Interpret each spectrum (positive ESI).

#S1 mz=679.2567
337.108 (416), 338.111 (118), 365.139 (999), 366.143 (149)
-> Ion formula probably C38H40NaO10+. Another ion of the same compound would help confirm this. Eluted at 198 s.

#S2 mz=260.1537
97.065 (72, C6H9O+), 105.034 (79, C7H5O+), 107.088 (67), 109.100 (50, C8H13+), 119.088 (51), 123.081 (92, C8H11O+), 151.112 (130, C10H15O+), 160.065 (216), 172.065 (323), 173.070 (71), 179.002 (60), 188.057 (111, C8H6N5O+ (C5H12 lost)), 189.065 (128), 197.013 (58), 209.157 (137), 215.025 (231), 242.134 (68), 260.153 (999, precursor)
-> Tentatively 1,N6-Hydroxy-epoxyoctenal-adenine, CCCCCC(O)c1cnc2c3[nH]cnc3ncn12 (C13H17N5O, [M+H]+). Likely class: Imidazopyrimidines. Eluted at 203 s.
Ranked candidates for C13H17N5O [M+H]+: 1,N6-Hydroxy-epoxyoctenal-adenine, CCCCCC(O)c1cnc2c3[nH]cnc3ncn12: 67%; not listed: 33%

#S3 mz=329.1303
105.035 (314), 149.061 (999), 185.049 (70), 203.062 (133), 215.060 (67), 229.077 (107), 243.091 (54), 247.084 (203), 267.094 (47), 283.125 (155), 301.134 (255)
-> Neutral losses: CO to 301.134, CH2O2 to 283.125. Tentative formulas, best first: C18H21N2O2S+ (score 0.29, explains 89%). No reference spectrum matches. Eluted at 206 s.

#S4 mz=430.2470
99.046 (57, C5H7O2+), 102.091 (106, C5H12NO+), 115.038 (86, C5H7O3+ (*C(=O)CCC(=O)OC)), 123.118 (205, C9H15+), 149.063 (50), 159.067 (282, C7H11O4+ (*CCOC(=O)CCC(=O)OC)), 176.096 (45), 215.025 (47), 216.125 (999, C10H18NO4+), 217.128 (139), 242.140 (60, C12H20NO4+), 247.085 (55), 301.135 (92), 430.247 (151, precursor)
-> Likely COC(=O)CCC(=O)OCCN1C(C)(C)CC(OC(=O)CCC(=O)OC)CC1(C)C (C21H35NO8, [M+H]+). Likely class: Carboxylic acids and derivatives. Eluted at 207 s.
Ranked candidates for C21H35NO8 [M+H]+: COC(=O)CCC(=O)OCCN1C(C)(C)CC(OC(=O)CCC(=O)OC)CC1(C)C: 77%; not listed: 23%

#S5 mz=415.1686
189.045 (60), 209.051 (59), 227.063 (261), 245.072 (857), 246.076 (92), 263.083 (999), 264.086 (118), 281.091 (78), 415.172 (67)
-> Tentative formulas, best first: C22H27N2O4S+ (score 0.39, explains 95%). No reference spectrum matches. Eluted at 212 s.

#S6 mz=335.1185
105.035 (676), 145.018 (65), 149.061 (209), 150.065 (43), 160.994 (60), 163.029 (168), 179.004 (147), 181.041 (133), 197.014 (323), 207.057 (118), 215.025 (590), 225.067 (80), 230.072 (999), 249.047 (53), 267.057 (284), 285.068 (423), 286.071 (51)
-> Neutral losses: C5H8 to 267.057. Tentative formulas, best first: C15H19N4O3S+ (score 0.39, explains 95%). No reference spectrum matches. Eluted at 224 s.

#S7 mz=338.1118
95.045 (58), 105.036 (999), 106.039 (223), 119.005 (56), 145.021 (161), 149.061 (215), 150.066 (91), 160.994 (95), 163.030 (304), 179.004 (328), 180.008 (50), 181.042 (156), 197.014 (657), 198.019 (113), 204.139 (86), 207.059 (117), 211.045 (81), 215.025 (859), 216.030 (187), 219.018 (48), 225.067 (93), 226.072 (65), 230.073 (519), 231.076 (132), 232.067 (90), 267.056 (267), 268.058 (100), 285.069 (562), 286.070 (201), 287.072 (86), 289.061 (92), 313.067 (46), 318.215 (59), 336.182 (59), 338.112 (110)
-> Ion formula probably C18H18NaO5+. The selected precursor is its M+1 isotope peak. Eluted at 227 s.

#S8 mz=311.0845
92.051 (176), 105.035 (82), 108.046 (369, C6H6NO+), 149.062 (163), 154.063 (109), 155.070 (82, C8H11O3+), 156.013 (400, C6H6NO2S+), 156.078 (999), 157.081 (68), 173.059 (84), 218.026 (75), 230.082 (50), 245.105 (106, C12H13N4O2+ (H2O2S lost)), 311.084 (168, precursor)
-> Tentatively Sulfadimethoxine, COc1cc(NS(=O)(=O)c2ccc(N)cc2)nc(OC)n1 (C12H14N4O4S, [M+H]+). This scan alone may not settle the call. Eluted at 233 s.
Ranked candidates for C12H14N4O4S [M+H]+: Sulfadimethoxine, COc1cc(NS(=O)(=O)c2ccc(N)cc2)nc(OC)n1: 54%; sulphamoprine, COc1cc(OC)nc(NS(=O)(=O)c2ccc(N)cc2)n1: 6%; Sulfadoxine, COc1ncnc(NS(=O)(=O)c2ccc(N)cc2)c1OC: 3%; not listed: 37%

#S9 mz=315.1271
105.035 (336, C7H5O+), 107.051 (119, C7H7O+), 133.066 (49, C9H9O+), 149.061 (999, C9H9O2+), 150.066 (85)
-> [M+H]+ of C18H18O5; probably Diethylene glycol dibenzoate, O=C(OCCOCCOC(=O)c1ccccc1)c1ccccc1 or a near isomer. Eluted at 240 s.
Ranked candidates for C18H18O5 [M+H]+: Diethylene glycol dibenzoate, O=C(OCCOCCOC(=O)c1ccccc1)c1ccccc1: 48%; not listed: 52%

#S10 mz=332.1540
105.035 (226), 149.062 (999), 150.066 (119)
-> Tentative formulas, best first: C15H26NO5S+ (score 0.32, explains 95%). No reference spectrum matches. Eluted at 258 s.

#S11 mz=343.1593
95.051 (51), 105.036 (971, C4H6FO2+), 106.039 (97), 163.078 (999), 164.082 (131), 197.013 (76), 209.071 (51)
-> Ion formula probably C18H20FN4O2+. This scan alone may not settle the call. Eluted at 268 s.

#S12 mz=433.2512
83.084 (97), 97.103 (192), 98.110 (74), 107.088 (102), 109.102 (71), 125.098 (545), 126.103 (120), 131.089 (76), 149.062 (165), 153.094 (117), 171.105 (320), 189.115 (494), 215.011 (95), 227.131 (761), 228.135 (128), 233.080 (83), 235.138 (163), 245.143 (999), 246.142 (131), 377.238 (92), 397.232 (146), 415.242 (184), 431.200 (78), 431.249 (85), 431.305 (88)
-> Neutral losses: H2O to 415.242, 2 H2O to 397.232. Small ions: 97.103 C7H13+. No confident formula. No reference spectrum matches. Eluted at 290 s.

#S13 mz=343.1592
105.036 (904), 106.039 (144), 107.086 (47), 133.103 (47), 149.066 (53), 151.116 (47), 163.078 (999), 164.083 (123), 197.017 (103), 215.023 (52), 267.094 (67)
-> Ion formula probably C20H24ClN2O+. This scan alone may not settle the call. Much of the strong signal is not assigned to this ion. Eluted at 291 s.

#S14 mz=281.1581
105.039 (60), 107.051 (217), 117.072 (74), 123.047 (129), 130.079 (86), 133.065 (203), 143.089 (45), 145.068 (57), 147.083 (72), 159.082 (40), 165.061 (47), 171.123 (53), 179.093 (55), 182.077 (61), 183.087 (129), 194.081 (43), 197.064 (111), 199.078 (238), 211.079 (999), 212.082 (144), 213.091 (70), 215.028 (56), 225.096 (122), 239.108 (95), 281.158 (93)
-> Neutral losses: C4H8 to 225.096. Tentative formulas, best first: C16H25O2S+ (score 0.57, explains 76%). If C16H25O2S+: fragments: 239.108 C13H19O2S+, 225.096 C12H17O2S+, 211.079 C11H15O2S+, 199.078 C10H15O2S+, 197.064 C10H13O2S+, 159.082 C11H11O+, 145.068 C7H13OS+, 143.089 C8H15S+, 133.065 C9H9O+, 123.047 C4H11O2S+, 107.051 C7H7O+, 105.039 C4H9OS+. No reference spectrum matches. Eluted at 306 s.

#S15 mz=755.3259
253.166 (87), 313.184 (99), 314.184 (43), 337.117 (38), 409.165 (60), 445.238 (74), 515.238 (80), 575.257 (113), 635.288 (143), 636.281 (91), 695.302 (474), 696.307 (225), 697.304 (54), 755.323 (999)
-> Neutral losses: C2H4O2 to 695.302, C6H12O6 to 575.257. No confident formula. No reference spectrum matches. Eluted at 330 s.

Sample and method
Source: Homo sapiens
Acquired on: maXis
Preparation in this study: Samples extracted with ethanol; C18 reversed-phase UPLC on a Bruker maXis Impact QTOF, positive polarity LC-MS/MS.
Material: skin swab
Method: C18 RP-UPLC maXis Impact positive mode
Clinical group: healthy late preterm infant
Accession: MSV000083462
